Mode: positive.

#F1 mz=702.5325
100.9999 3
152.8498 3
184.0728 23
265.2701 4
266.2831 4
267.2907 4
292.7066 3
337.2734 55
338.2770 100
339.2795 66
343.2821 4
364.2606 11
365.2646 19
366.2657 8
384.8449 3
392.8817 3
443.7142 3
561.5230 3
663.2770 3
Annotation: Tentative composition C39H75NO7P+. What was isolated is the M+2 isotope of that ion. Retention 54.2 min.

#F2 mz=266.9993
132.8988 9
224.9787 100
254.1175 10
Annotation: Likely inorganic or metal-containing ion. A better scan would help confirm this. (p = 0.78). Retention 53.7 min.

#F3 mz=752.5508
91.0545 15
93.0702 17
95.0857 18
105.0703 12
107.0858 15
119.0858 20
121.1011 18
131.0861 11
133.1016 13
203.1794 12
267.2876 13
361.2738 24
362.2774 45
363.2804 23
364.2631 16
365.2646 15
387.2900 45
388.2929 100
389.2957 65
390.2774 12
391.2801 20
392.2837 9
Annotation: Tentative composition C43H77NO7P+. What was isolated is the M+2 isotope of that ion. (p = 0.78). Retention 53.9 min.

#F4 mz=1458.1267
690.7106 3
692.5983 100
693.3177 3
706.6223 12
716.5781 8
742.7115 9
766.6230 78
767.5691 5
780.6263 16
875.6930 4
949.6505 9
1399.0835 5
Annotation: Tentative composition C80H160N2NaO14P2+. This ion alone may not settle the call. Some main peaks are unassigned, so the spectrum may be mixed. Retention 53.2 min.

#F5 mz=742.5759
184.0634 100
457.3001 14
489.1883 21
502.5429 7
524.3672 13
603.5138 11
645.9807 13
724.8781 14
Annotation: Tentative composition C40H82NNaO7P+. A better scan would help confirm this. (p = 0.59). Retention 55.7 min.

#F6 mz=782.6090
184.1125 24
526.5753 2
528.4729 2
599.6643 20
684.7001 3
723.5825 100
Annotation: Tentative composition C45H85NO7P+. A better scan would help confirm this. Some main peaks are unassigned, so the spectrum may be mixed. Retention 56.0 min.

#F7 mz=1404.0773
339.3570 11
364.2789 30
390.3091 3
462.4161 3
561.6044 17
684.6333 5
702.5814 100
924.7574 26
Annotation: Composition C78H153N2O14P2+; not identified further. This ion alone may not settle the call. Some main peaks are unassigned, so the spectrum may be mixed. Retention 56.3 min.

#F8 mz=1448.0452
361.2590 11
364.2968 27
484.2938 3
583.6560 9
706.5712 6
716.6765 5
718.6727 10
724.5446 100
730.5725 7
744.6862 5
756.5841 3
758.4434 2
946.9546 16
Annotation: Tentative composition C82H149N2O14P2+. This ion alone may not settle the call. Some main peaks are unassigned, so the spectrum may be mixed. Retention 53.6 min.

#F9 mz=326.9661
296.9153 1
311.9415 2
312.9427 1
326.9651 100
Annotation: Likely inorganic or metal-containing ion. A better scan would help confirm this. (p = 0.76). Retention 53.6 min.

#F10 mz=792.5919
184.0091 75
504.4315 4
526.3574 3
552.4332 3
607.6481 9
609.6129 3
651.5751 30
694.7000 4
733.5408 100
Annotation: Tentative composition C46H83NO7P+. A better scan would help confirm this. Retention 54.3 min.

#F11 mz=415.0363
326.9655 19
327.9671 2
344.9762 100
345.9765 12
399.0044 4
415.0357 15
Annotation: Likely inorganic or metal-containing ion. (p = 0.80). Retention 53.6 min.

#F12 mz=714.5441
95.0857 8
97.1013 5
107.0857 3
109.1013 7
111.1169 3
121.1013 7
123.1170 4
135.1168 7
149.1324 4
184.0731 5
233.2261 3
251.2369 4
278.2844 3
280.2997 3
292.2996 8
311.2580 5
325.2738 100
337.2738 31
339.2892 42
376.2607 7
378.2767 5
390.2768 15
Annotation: Ion C40H77NO7P+, likely [M+H]+ of C40H76NO7P; structure open. Class: Glycerophospholipids. (p = 0.99). Retention 55.2 min.
Assigned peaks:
  95.0857 = C7H11+
  97.1013 = C7H13+
  109.1013 = C8H13+
  121.1013 = C9H13+
  135.1168 = C10H15+
  184.0731 = C5H15NO4P+
  292.2996 = C20H38N+
  311.2580 = C19H35O3+
  325.2738 = C20H37O3+
  337.2738 = C21H37O3+
  339.2892 = C21H39O3+
  376.2607 = C19H39NO4P+
  378.2767 = C19H41NO4P+
  390.2768 = C20H41NO4P+

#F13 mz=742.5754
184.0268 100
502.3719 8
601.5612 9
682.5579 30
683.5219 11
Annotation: Tentative composition C42H81NO7P+. A better scan would help confirm this. Retention 53.6 min.

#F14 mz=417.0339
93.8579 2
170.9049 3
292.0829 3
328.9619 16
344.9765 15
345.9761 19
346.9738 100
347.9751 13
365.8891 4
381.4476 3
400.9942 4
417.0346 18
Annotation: Likely inorganic or metal-containing ion. (p = 0.80). Retention 53.7 min.

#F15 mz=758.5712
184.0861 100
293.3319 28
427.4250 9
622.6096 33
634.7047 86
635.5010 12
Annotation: Tentative composition C42H81NO8P+. Retention 54.3 min.

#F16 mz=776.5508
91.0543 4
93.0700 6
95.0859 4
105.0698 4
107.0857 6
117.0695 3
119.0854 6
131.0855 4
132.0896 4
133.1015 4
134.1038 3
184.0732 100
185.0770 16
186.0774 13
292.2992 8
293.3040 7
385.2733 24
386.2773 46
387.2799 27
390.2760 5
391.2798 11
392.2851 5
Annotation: Tentative composition C45H77NO7P+. What was isolated is the M+2 isotope of that ion. (p = 0.51). Retention 53.2 min.

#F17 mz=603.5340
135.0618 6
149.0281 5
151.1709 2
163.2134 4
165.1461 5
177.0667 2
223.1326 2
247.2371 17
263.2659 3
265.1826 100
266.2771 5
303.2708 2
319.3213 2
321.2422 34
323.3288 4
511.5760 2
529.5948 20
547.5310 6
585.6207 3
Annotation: Composition C39H71O4+; not identified further. A better scan would help confirm this. Retention 54.9 min.

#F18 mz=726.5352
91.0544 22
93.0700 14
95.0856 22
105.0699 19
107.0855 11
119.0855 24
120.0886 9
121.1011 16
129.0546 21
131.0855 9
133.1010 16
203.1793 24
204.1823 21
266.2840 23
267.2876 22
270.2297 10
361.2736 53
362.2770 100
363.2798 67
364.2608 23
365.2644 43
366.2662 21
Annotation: Tentative composition C41H75NO7P+. What was isolated is the M+2 isotope of that ion. (p = 0.69). Retention 53.5 min.

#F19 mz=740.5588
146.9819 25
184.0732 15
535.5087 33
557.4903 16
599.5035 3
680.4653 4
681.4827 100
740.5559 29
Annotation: A weak lead: PC O-32:1, C40H80NO7P, [M+Na]+. (p = 0.55). Retention 53.4 min.
Assigned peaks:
  146.9819 = C2H5NaO4P+
  681.4827 = C37H71NaO7P+ (C3H9N lost)
  740.5559 = precursor

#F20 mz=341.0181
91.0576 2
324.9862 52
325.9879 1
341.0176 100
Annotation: Likely inorganic or metal-containing ion. (p = 0.80). Retention 53.7 min.

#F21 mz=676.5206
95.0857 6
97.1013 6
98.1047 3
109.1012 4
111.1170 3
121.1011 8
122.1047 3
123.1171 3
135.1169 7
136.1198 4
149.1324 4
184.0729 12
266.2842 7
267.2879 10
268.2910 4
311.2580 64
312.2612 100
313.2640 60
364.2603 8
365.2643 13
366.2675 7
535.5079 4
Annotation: Small ions: 135.1169 C10H15+, 121.1011 C9H13+, 97.1013 C7H13+, 95.0857 C7H11+. Retention 53.4 min.

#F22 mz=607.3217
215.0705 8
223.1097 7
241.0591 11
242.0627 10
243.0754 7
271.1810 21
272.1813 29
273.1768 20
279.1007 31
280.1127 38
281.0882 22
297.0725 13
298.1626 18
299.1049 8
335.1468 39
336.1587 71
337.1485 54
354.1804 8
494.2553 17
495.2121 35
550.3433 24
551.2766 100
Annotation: Tentative composition C33H51O6P2+. What was isolated is the M+2 isotope of that ion. Retention 55.6 min.

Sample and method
Source: Homo sapiens
Instrument: LTQ Orbitrap Velos
Run details: time: 12 h; method: lipidomics LC-MS/MS, positive mode, C18 column, LTQ Orbitrap Velos; extract: MPLEx chloroform/methanol, organic phase (lipids); material: cultured lung cells, lipid extract; treatment: mock infection; strain: Calu-3
Dataset: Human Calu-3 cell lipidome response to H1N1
